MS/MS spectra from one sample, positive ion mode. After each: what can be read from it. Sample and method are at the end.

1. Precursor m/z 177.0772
54.035 17 C3H4N+
81.045 13 C4H5N2+ loss of C4H4N2O
94.053 5
95.061 52 C5H7N2+ loss of C3H2N2O
108.056 8 C5H6N3+ loss of C3H3NO
109.076 12 C6H9N2+ loss of C2N2O
134.071 17 C7H8N3+ loss of HNCO
135.067 41 C6H7N4+ loss of C2H2O
135.079 54 C7H9N3+•
136.022 45
136.051 26 C6H6N3O+ loss of C2H3N
136.062 15
136.075 16 C6H8N4+•
136.087 100
136.112 81
137.082 32
150.102 5
177.078 19 C8H9N4O+ (precursor)
Best ion formula, uncertain: C8H9N4O+. RT = 24.4 min

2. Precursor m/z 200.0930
71.061 11
74.097 13
81.045 3
85.076 3
90.977 30
100.076 4
113.071 22
118.040 18 C6H4N3+ loss of C4H6N2
120.056 22 C6H6N3+ loss of C4H4N2
132.056 3
133.064 3
136.051 11
138.066 19
153.113 3
158.153 8
159.066 31 C8H7N4+ loss of C2H3N
160.074 100 C8H8N4+•
200.093 43 C10H10N5+ (precursor)
Best ion formula, uncertain: C10H10N5+. RT = 24.4 min

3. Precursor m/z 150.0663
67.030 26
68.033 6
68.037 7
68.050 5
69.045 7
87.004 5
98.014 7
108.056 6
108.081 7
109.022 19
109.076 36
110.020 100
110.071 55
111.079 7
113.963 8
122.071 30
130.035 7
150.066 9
Best ion formula, uncertain: C7H8N3O+. RT = 24.4 min

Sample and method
Listed for the study as a whole: Maribacter ulvicola strain DSM 15366, Algoriphagus sp. PR1, Zobellia uliginosa, Labrenzia sp. 011
Extract: SPE with methanol steps (20, 50, 100%)
Medium: marine broth
Project: SPE extracts of four marine bacteria cultured in marine broth
Repository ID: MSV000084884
